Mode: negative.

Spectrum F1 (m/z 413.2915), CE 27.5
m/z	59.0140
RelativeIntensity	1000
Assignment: Tentative composition C23H41O6-.

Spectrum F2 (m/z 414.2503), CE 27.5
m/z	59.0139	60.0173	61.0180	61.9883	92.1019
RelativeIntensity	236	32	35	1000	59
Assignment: By mass alone: 59.0139 C2H3O2-. Formula candidates: C21H36NO7-, score 0.16. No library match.

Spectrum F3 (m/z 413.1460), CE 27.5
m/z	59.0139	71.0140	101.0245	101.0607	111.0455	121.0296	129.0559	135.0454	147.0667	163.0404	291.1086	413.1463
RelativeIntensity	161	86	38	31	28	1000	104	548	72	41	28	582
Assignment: By mass alone: 129.0559 C6H9O3-, 71.0140 C3H3O2-, 59.0139 C2H3O2-. Formula candidates: C19H25O10-, score 0.74. If right, neutral C19H26O10, [M-H]-. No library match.

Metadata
Organism listed for the study: Prunus persica
Instrument: Q Exactive
Title: Reference metabolome of Prunus persica, several tissues, redundant spectra removed
